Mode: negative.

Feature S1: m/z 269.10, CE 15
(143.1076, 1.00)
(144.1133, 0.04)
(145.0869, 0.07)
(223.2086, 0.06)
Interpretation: Not annotated. Retention time: 737 s.

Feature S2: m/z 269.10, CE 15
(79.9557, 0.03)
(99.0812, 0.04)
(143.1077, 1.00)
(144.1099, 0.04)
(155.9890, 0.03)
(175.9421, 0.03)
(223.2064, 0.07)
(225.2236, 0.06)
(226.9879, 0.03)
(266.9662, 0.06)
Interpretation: Unassigned. Retention time: 741 s.

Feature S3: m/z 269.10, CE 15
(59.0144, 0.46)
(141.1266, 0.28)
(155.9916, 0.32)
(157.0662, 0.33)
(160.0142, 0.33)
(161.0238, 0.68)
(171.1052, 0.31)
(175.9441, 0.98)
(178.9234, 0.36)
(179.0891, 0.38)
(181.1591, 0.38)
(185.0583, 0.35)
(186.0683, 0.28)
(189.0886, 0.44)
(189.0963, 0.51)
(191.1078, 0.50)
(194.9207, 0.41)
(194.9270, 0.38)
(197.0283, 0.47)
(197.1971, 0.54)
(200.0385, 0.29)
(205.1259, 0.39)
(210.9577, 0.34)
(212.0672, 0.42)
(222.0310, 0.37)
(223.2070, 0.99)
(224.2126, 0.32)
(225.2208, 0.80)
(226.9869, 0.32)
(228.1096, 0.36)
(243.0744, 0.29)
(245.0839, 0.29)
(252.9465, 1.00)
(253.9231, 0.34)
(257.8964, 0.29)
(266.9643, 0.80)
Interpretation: Unassigned. Retention time: 749 s.

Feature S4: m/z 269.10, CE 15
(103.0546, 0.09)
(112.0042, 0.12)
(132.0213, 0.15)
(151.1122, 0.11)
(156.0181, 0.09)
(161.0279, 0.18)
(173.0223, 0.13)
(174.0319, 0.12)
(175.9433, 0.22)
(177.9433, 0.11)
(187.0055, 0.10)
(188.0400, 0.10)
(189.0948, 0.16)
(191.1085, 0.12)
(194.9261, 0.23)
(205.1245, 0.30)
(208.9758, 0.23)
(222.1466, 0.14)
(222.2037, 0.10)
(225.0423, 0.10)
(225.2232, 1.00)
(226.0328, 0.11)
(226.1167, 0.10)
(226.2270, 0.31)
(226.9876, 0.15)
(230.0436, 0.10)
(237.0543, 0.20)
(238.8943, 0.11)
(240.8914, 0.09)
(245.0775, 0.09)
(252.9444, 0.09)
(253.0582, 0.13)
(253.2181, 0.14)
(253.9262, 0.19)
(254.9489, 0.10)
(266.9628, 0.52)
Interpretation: Not annotated. Retention time: 802 s.

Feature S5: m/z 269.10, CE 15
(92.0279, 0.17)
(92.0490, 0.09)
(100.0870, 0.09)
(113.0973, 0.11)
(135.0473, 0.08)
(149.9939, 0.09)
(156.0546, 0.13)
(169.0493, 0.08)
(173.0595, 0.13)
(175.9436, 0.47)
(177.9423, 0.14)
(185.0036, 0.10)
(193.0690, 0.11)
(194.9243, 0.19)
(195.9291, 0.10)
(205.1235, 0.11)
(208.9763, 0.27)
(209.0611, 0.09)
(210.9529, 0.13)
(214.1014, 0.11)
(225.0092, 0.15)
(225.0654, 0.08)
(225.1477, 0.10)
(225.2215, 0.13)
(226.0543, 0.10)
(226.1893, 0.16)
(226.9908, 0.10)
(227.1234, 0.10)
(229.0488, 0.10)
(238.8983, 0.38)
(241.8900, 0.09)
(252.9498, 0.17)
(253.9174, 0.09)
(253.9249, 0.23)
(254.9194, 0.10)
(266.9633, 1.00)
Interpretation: Unassigned. Retention time: 825 s.

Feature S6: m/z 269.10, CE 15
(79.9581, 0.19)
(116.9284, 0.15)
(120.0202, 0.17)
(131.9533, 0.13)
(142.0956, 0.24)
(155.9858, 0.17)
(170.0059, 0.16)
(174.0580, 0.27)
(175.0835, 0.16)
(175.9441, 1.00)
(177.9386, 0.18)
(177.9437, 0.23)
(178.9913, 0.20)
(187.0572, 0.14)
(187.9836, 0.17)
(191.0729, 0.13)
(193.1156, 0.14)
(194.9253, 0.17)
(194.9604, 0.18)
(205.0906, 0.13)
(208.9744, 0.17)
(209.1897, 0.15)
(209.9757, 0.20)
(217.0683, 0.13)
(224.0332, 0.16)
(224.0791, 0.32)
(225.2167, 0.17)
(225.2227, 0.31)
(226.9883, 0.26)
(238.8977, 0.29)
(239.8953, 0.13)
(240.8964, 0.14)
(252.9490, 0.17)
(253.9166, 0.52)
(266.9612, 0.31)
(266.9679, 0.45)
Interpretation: Unassigned. Retention time: 839 s.

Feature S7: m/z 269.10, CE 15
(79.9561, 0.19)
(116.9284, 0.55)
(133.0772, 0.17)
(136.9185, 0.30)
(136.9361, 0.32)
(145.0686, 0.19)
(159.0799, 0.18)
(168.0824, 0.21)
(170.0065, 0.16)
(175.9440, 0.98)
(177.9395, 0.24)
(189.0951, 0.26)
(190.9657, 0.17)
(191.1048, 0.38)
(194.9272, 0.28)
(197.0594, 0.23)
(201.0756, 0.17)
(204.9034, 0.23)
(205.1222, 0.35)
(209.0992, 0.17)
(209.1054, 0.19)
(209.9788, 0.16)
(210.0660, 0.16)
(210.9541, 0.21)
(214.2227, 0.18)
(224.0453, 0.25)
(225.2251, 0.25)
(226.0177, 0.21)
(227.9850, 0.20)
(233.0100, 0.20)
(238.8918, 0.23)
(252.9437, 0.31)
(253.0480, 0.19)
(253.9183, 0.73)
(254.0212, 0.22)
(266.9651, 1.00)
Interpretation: No confident match or formula. Retention time: 850 s.

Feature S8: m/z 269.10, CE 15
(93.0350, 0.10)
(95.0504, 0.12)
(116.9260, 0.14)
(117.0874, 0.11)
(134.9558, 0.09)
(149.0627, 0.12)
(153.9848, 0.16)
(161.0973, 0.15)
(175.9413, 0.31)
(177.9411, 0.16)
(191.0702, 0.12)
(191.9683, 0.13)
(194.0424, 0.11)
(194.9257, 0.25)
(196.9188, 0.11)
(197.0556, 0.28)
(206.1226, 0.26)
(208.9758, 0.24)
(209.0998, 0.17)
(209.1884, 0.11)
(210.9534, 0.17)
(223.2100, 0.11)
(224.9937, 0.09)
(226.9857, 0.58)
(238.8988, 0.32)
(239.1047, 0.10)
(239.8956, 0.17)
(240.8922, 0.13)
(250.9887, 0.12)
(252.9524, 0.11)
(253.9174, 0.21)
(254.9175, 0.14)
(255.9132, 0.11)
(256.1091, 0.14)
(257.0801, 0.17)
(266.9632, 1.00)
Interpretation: No annotation. Retention time: 854 s.

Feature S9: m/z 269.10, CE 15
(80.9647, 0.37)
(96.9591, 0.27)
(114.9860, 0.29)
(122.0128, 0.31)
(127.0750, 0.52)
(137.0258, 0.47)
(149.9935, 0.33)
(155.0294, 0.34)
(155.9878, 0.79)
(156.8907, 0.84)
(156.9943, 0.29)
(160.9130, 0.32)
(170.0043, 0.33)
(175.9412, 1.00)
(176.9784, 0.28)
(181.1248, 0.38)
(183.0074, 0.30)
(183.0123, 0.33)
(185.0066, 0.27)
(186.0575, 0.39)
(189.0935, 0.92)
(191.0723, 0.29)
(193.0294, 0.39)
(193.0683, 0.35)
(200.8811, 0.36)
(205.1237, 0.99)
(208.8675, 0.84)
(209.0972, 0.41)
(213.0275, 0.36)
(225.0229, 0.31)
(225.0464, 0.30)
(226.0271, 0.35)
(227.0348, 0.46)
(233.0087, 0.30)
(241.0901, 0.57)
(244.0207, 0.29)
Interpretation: Unassigned. Retention time: 888 s.

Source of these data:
MS platform: Waters SYNAPT G2-S
